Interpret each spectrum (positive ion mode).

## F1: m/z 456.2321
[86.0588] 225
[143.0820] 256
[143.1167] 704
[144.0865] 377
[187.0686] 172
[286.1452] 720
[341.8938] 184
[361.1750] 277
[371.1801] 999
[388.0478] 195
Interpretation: By mass alone: 86.0588 C4H8NO+. Retention 2.8 min.

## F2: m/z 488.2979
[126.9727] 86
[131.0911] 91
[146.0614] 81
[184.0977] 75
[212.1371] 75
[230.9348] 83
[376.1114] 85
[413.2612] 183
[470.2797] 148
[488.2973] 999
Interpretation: Tentative composition C26H43NNaO6+. Retention 5.0 min.

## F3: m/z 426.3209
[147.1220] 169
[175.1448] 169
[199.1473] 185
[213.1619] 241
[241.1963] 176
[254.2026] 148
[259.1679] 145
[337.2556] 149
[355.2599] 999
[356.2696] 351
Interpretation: Likely cholic acid, CC(CCC(=O)O)C1CCC2C3C(O)CC4CC(O)CCC4(C)C3CC(O)C12C or a close isomer (C24H40O5, [M+NH4]+). Retention 5.5 min.
Annotated peaks: 199.1473 C15H19+; 213.1619 C16H21+; 355.2599 C24H35O2+ loss of H9NO3; 356.2696 C24H36O2+•
Chance of each structure for C24H40O5 [M+NH4]+: 1beta,3alpha,7alpha-Trihydroxy-5beta-cholan-24-oic Acid, CC(CCC(=O)O)C1CCC2C3C(O)CC4CC(O)CC(O)C4(C)C3CCC12C 13%; cholic acid, CC(CCC(=O)O)C1CCC2C3C(O)CC4CC(O)CCC4(C)C3CC(O)C12C 11%; Muricholic acid, CC(CCC(=O)O)C1CCC2C3C(O)C(O)C4CC(O)CCC4(C)C3CCC12C 9%; avicholic acid, CC(CCC(=O)O)C1C(O)CC2C3C(O)CC4CC(O)CCC4(C)C3CCC21C 3%; 1,3,12-Trihydroxycholan-24-oic acid, CC(CCC(=O)O)C1CCC2C3CCC4CC(O)CC(O)C4(C)C3CC(O)C12C 3%; not listed 61%

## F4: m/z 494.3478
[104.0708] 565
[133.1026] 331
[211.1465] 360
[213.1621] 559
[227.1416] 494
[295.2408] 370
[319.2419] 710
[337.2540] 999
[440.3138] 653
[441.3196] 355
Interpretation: Ion formula C28H48NO6+; adduct and structure open. Retention 5.6 min.

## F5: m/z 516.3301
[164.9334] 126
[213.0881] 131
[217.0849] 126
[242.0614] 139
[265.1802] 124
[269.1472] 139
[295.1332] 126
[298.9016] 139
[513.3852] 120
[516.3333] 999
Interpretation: Ion formula C28H47NNaO6+; adduct and structure open. This ion alone may not settle the call. Retention 5.6 min.

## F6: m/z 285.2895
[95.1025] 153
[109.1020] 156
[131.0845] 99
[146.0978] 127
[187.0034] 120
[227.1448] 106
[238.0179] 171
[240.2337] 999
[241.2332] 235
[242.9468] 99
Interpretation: Tentative composition C17H37N2O+. Retention 5.6 min.
Annotated peaks: 109.1020 C8H13+; 240.2337 C15H30NO+ loss of C2H7N
Chance of each structure for C17H36N2O [M+H]+: N-[2-(dimethylamino)ethyl]tridecanamide, CCCCCCCCCCCCC(=O)NCCN(C)C 20%; N-[3-(Dimethylamino)propyl]dodecanamide, CCCCCCCCCCCC(=O)NCCCN(C)C 6%; N-[3-(ethylamino)propyl]dodecanamide, CCCCCCCCCCCC(=O)NCCCNCC 3%; not listed 71%

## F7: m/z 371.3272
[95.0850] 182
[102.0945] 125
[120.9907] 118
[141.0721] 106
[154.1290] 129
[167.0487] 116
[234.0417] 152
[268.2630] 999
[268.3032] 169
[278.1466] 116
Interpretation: Tentative composition C21H43N2O3+. Retention 6.1 min.

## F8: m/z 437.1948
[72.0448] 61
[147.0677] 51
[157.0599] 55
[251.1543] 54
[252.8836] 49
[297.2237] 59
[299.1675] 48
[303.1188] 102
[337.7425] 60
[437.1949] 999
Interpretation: Tentative composition C24H30NaO6+. A better scan would help confirm this. Retention 6.1 min.

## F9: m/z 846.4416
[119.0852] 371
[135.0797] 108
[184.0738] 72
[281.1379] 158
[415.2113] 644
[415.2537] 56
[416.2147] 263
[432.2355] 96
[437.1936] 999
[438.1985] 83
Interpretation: Tentative composition C48H64NO12+. This ion alone may not settle the call. Retention 6.2 min.
Annotated peaks: 119.0852 C9H11+; 135.0797 C9H11O+; 281.1379 C15H21O5+; 415.2113 C24H31O6+; 415.2537 C18H39O10+; 432.2355 C24H34NO6+; 437.1936 C26H29O6+

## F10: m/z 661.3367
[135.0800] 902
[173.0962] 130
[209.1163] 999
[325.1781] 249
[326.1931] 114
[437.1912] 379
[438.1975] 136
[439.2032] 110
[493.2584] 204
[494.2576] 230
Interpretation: Tentative composition C39H49O9+. Retention 6.2 min.
Annotated peaks: 135.0800 C9H11O+; 173.0962 C12H13O+; 209.1163 C12H17O3+; 325.1781 C21H25O3+; 493.2584 C30H37O6+; 494.2576 C37H34O+•
Chance of each structure for C39H48O9 [M+H]+: COC(O)COc1ccc(C(C)(C)c2ccc(OCC(O)COc3ccc(C(C)(C)c4ccc(OCC(O)OC)cc4)cc3)cc2)cc1 18%; CC(C)(c1ccc(OCC(O)CO)cc1)c1ccc(OCC(O)COc2ccc(C(C)(C)c3ccc(OCC(O)CO)cc3)cc2)cc1 13%; not listed 69%

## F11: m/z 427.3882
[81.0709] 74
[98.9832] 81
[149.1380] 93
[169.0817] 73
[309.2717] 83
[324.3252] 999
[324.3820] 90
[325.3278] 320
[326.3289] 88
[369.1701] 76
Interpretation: Tentative composition C25H51N2O3+. Retention 6.8 min.
Annotated peaks: 81.0709 C6H9+; 324.3252 C21H42NO+
Chance of each structure for C25H50N2O3 [M+H]+: carboxymethyl-dimethyl-[3-(octadecanoylamino)propyl]azanium, CCCCCCCCCCCCCCCCCC(=O)NCCC[N+](C)(C)CC(=O)[O-] 38%; CC(C)CCCCCCCCCCCCCCC(=O)NCCC[N+](C)(C)CC(=O)[O-] 6%; not listed 56%

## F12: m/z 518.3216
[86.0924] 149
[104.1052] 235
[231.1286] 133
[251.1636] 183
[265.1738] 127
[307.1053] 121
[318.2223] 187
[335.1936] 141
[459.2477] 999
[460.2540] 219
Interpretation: Tentative composition C24H50NNaO7P+. Retention 6.8 min.

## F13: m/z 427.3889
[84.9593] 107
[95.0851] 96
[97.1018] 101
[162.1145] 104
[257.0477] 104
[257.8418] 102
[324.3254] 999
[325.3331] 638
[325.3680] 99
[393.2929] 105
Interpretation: Ion C25H51N2O3+, likely [M+H]+ of C25H50N2O3; structure open. Retention 7.3 min.
Annotated peaks: 95.0851 C7H11+; 97.1018 C7H13+; 162.1145 C10H14N2+•; 324.3254 C21H42NO+
Chance of each structure for C25H50N2O3 [M+H]+: carboxymethyl-dimethyl-[3-(octadecanoylamino)propyl]azanium, CCCCCCCCCCCCCCCCCC(=O)NCCC[N+](C)(C)CC(=O)[O-] 43%; CC(C)CCCCCCCCCCCCCCC(=O)NCCC[N+](C)(C)CC(=O)[O-] 9%; not listed 48%

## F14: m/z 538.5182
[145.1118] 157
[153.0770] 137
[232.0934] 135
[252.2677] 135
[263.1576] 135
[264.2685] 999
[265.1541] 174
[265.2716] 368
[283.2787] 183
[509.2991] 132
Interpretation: Tentatively the lipid Cer 34:1;O2 (C34H67NO3, [M+H]+). Much of the strong signal is not assigned to this ion. Retention 7.4 min.

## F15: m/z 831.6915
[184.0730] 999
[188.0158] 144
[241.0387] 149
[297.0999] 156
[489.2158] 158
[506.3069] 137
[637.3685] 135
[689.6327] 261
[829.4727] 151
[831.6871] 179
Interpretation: Tentative composition C47H96N2O7P+. A better scan would help confirm this. Retention 7.4 min.

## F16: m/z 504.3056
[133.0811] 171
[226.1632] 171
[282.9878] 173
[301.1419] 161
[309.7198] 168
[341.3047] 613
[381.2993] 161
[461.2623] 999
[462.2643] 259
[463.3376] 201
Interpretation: Tentatively the lipid LPE 18:0 (C23H48NO7P, [M+Na]+). Retention 7.4 min.

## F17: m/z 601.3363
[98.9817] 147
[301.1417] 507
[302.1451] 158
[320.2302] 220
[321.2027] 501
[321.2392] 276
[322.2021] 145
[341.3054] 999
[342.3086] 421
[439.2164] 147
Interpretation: Tentative composition C27H54O12P+. A better scan would help confirm this. Retention 7.5 min.

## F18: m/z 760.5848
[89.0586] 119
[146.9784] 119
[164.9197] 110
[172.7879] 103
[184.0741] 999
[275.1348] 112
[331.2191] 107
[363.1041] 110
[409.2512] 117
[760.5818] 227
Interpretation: Probably PC 34:1, C42H82NO8P, as [M+H]+. Retention 7.6 min.

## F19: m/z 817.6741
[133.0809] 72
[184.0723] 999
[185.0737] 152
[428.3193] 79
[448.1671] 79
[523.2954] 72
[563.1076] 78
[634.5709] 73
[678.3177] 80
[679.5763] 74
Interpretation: Tentatively the lipid PC O-38:2 (C46H90NO7P, [M+NH4]+). A better scan would help confirm this. Retention 7.6 min.
Annotated peaks: 184.0723 C5H15NO4P+; 634.5709 C40H76NO4+; 679.5763 C37H80N2O6P+

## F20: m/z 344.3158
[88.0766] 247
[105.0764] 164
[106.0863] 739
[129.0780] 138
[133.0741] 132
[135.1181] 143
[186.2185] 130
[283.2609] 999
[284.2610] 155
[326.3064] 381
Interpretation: Ion C20H42NO3+, likely [M+H]+ of C20H41NO3; structure open. Retention 7.8 min.
Annotated peaks: 88.0766 C4H10NO+; 106.0863 C4H12NO2+; 283.2609 C18H35O2+ loss of C2H7NO; 326.3064 C20H40NO2+ loss of H2O
Chance of each structure for C20H41NO3 [M+H]+: N,N-bis(2-hydroxyethyl)hexadecanamide, CCCCCCCCCCCCCCCC(=O)N(CCO)CCO 38%; not listed 62%

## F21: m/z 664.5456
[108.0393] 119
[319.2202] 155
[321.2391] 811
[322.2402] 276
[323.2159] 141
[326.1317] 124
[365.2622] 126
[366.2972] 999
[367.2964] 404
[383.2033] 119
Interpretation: Tentative composition C40H74NO6+. A better scan would help confirm this. Retention 7.8 min.

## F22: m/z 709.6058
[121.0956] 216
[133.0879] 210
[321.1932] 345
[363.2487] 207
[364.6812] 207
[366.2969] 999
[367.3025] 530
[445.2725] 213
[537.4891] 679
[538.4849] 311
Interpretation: Ion C40H82N2NaO6+, likely [2M+Na]+ of C20H41NO3; structure open. This ion alone may not settle the call. Retention 7.8 min.
Annotated peaks: 537.4891 C34H65O4+; 538.4849 C33H64NO4+

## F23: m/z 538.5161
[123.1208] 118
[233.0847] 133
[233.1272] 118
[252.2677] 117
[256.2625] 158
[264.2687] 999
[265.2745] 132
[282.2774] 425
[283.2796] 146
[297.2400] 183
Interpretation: Probably Cer 34:1;O2, C34H67NO3, as [M+H]+. Retention 7.9 min.
Annotated peaks: 252.2677 C17H34N+; 256.2625 C16H34NO+; 264.2687 C18H34N+; 282.2774 C18H36NO+; 297.2400 C18H33O3+

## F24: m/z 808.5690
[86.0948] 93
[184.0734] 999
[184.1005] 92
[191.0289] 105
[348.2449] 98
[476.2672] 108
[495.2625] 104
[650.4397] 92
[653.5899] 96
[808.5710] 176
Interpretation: Ion C42H83NO11P+, likely [M+H]+ of C42H82NO11P; structure open. Retention 7.9 min.
Annotated peaks: 184.0734 C5H15NO4P+; 650.4397 C33H65NO9P+; 808.5710 precursor
Chance of each structure: CCCCCCCCCCCCCCCC(=O)OCC(COP(=O)([O-])OCC[N+](C)(C)C)OC(=O)CCCCCCCC1OOC(CCCCCCCC)O1 as [M+H]+ 38%; CCCCCCCCCCCCCCCC(=O)OCC(COP(=O)(O)OCC[N+](C)(C)C)OC(=O)CCCCCCCC1OOOC1CCCCCCCC as [M]+ 13%; not listed 49%

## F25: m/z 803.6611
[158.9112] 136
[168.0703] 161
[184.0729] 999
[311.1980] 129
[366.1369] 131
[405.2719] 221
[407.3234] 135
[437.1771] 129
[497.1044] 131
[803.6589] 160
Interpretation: Tentative composition C45H92N2O7P+. Retention 8.0 min.
Annotated peaks: 184.0729 C5H15NO4P+; 803.6589 precursor

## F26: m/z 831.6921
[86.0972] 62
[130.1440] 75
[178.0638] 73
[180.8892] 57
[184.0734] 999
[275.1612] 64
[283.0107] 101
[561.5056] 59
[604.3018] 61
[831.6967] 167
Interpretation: Tentative composition C47H96N2O7P+. Retention 8.1 min.
Annotated peaks: 86.0972 C5H12N+; 184.0734 C5H15NO4P+; 831.6967 precursor

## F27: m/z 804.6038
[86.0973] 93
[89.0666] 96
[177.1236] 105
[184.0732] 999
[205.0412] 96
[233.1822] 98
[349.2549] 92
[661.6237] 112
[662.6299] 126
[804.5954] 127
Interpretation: By mass alone: 86.0973 C5H12N+. Retention 8.4 min.

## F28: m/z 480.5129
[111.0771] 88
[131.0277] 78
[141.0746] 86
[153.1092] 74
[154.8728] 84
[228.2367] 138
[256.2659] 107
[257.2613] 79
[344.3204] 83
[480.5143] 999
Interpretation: Tentative composition C32H66NO+. A better scan would help confirm this. Retention 8.6 min.

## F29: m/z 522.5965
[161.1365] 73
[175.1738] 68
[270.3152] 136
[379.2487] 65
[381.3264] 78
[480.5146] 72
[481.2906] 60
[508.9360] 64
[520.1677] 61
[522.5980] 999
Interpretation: Tentative composition C36H76N+. Retention 8.7 min.

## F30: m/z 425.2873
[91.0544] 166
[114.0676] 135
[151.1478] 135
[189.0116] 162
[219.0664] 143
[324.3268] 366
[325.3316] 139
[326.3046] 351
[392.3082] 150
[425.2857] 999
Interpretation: By mass alone: 151.1478 C11H19+, 91.0544 C7H7+. Retention 8.7 min.

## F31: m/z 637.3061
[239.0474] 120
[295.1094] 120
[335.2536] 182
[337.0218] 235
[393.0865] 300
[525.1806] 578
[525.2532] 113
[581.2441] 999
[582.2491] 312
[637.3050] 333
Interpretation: Neutral losses: C4H8 to 581.2441. Retention 8.8 min.

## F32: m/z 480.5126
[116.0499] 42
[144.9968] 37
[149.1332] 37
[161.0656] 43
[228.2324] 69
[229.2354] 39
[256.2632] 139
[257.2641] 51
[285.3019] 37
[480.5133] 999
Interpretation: Tentative composition C32H66NO+. A better scan would help confirm this. Retention 9.1 min.

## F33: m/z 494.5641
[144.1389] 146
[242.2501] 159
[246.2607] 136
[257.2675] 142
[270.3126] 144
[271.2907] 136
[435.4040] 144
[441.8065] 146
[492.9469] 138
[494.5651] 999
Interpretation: Tentative composition C34H72N+. A better scan would help confirm this. Much of the strong signal is not assigned to this ion. Retention 9.3 min.

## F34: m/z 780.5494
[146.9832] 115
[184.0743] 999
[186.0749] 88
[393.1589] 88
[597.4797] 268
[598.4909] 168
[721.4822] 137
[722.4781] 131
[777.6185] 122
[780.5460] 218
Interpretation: Tentatively the lipid PC 36:5 (C44H78NO8P, [M+H]+). Retention 9.4 min.
Annotated peaks: 146.9832 C4H4O4P+; 186.0749 C8H12NO4+; 393.1589 C24H26O3P+; 598.4909 C35H69NO4P+; 721.4822 C41H70O8P+ loss of C3H9N; 722.4781 C40H69NO8P+ loss of C4H10; 780.5460 precursor

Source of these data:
Acquired on: maXis
Sample: run type: medium control
Project: Bicarbonate and Pseudomonas 3D
Tags: 3D Microbial culture
